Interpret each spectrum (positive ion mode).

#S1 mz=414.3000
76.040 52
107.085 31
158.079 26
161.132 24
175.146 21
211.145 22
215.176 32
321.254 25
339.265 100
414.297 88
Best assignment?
Composition C26H40NO3+; not identified further.

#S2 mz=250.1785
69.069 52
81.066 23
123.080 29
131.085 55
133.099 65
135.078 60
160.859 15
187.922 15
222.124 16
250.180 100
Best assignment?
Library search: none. No confident formula. Low-mass fragments fit 131.085 C10H11+, 123.080 C8H11O+, 69.069 C5H9+.

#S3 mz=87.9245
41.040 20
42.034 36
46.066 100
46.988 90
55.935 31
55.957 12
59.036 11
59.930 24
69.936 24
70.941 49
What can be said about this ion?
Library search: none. No confident formula. Mass differences fit CO to 59.930.

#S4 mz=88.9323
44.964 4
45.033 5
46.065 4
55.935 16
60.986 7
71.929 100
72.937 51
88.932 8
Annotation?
Likely inorganic or metal-containing ion. Confidence 0.80.

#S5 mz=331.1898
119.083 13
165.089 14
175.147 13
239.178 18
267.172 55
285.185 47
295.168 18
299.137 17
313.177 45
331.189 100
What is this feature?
Composition C20H27O4+; not identified further.

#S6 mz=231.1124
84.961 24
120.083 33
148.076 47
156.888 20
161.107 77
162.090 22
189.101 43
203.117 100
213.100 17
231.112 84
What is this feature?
Tentative composition C13H15N2O2+. This scan alone may not settle the call. Confidence 0.88.
Assigned peaks: 148.076 C9H10NO+ | 161.107 C10H13N2+ | 162.090 C10H12NO+ | 203.117 C12H15N2O+ | 231.112 C13H15N2O2+ (precursor)

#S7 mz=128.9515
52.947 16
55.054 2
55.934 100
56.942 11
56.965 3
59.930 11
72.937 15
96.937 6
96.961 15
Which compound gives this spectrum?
Likely inorganic or metal-containing ion. Confidence 0.80.

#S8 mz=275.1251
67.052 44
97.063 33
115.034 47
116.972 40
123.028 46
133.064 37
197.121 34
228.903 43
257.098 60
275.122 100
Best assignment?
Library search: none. No confident formula.

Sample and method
Sample origin: Homo sapiens
Mass spectrometer: 6545 Q-TOF LC/MS
Study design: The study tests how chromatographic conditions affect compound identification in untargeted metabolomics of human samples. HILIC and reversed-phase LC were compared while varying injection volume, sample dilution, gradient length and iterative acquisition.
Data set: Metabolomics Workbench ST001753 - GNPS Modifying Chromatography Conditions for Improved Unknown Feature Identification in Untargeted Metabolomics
Tags: GNPS
Repository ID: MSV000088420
